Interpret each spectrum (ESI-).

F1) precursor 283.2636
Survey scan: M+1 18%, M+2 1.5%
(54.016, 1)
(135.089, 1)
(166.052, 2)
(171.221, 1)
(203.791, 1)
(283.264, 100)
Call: Composition C18H35O2-; not identified further. Retention 25.0 min. Collision energy 35.

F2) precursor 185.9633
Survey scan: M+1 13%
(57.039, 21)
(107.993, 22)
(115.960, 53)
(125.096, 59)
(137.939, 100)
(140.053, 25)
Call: Reads as inorganic or metal-containing ion. This scan alone may not settle the call. Retention 25.0 min. Collision energy 35.

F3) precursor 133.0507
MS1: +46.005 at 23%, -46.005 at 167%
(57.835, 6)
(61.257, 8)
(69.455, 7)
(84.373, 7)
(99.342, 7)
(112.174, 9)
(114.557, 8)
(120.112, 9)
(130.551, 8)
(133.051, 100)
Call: Best ion formula, uncertain: C5H9O4-. This scan alone may not settle the call. Retention 25.0 min. Collision energy 35.

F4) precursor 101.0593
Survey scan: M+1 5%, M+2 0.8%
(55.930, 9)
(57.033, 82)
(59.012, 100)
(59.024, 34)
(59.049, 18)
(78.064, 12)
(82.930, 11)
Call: Losses from the precursor: C2H2O to 59.049, C3H6 to 59.012. Retention 25.0 min. Collision energy 35.

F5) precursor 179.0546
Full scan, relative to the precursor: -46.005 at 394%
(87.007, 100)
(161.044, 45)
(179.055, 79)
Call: Best ion formula, uncertain: C6H11O6-. This scan alone may not settle the call. Retention 25.1 min. Collision energy 35.

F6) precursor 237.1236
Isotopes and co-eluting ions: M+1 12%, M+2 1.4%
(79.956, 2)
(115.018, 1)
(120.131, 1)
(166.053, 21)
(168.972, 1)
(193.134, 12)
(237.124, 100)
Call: Best ion formula, uncertain: C12H17N2O3-. This scan alone may not settle the call. Retention 25.1 min. Collision energy 35.

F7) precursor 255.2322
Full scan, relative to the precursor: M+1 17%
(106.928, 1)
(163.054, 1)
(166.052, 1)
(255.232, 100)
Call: Composition C16H31O2-; not identified further. Retention 25.1 min. Collision energy 35.

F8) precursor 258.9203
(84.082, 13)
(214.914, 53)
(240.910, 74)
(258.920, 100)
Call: Reads as inorganic or metal-containing ion. This scan alone may not settle the call. Retention 25.1 min. Collision energy 35.

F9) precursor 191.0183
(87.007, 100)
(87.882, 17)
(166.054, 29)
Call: Composition C6H7O7-; not identified further. This scan alone may not settle the call. Retention 25.3 min. Collision energy 35.

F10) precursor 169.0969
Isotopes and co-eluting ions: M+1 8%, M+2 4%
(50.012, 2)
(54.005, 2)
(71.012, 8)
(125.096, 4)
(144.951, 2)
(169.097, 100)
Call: Composition C8H13N2O2-; not identified further. This scan alone may not settle the call. Retention 25.3 min. Collision energy 35.

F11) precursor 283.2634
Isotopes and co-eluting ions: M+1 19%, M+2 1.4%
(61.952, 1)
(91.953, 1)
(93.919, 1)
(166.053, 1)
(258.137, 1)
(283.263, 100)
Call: Composition C18H35O2-; not identified further. Retention 25.4 min. Collision energy 35.

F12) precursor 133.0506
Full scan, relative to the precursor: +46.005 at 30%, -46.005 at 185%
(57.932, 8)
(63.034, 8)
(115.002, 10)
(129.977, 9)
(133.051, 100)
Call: Best ion formula, uncertain: C5H9O4-. Retention 25.4 min. Collision energy 35.

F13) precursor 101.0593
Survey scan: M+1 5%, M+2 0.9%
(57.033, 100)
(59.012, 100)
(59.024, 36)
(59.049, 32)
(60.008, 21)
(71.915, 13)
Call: Losses from the precursor: C2H2O to 59.049, C3H6 to 59.012. Retention 25.4 min. Collision energy 35.

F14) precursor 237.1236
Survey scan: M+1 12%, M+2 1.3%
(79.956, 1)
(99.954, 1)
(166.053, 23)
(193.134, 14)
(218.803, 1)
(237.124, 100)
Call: Best ion formula, uncertain: C12H17N2O3-. This scan alone may not settle the call. Retention 25.5 min. Collision energy 35.

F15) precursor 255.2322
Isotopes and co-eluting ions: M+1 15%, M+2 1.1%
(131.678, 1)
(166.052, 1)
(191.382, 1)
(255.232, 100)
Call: Best ion formula, uncertain: C16H31O2-. This scan alone may not settle the call. Retention 25.6 min. Collision energy 35.

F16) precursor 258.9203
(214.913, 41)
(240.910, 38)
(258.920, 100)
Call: Reads as inorganic or metal-containing ion. Retention 25.6 min. Collision energy 35.

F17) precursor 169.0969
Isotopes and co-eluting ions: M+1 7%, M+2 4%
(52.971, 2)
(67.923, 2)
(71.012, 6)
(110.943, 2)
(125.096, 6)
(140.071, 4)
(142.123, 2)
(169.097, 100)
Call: Composition C8H13N2O2-; not identified further. This scan alone may not settle the call. Retention 25.8 min. Collision energy 35.

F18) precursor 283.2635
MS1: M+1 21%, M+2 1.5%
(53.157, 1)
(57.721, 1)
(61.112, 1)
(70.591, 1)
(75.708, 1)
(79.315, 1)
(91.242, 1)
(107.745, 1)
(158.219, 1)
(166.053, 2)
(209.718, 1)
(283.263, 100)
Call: Composition C18H35O2-; not identified further. This scan alone may not settle the call. Retention 25.8 min. Collision energy 35.

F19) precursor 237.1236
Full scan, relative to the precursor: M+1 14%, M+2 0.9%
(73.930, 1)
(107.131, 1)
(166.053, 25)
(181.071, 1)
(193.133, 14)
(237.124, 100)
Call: Best ion formula, uncertain: C12H17N2O3-. This scan alone may not settle the call. Retention 25.9 min. Collision energy 35.

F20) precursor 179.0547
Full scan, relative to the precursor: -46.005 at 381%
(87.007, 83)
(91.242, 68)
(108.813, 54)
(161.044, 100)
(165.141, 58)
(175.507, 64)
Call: Best ion formula, uncertain: C6H11O6-. Another ion of the same compound would help confirm this. Some main peaks are unassigned, so the spectrum may be mixed. Retention 25.9 min. Collision energy 35.

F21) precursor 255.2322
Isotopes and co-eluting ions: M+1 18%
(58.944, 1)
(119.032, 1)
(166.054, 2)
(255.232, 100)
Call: Best ion formula, uncertain: C16H31O2-. Retention 26.0 min. Collision energy 35.

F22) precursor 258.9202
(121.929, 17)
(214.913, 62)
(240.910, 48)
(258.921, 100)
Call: Reads as inorganic or metal-containing ion. This scan alone may not settle the call. Retention 26.2 min. Collision energy 35.

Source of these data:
Sample origin: Mus musculus
Acquired on: Thermo Q Exactive Orbitrap
Health: normal pregnancy (euglycemic)
Material: fetal brain
Genotype: wild type dam
Treatment: 13C-glucose infusion of dam for 3 hours
Time: embryonic day 15
Run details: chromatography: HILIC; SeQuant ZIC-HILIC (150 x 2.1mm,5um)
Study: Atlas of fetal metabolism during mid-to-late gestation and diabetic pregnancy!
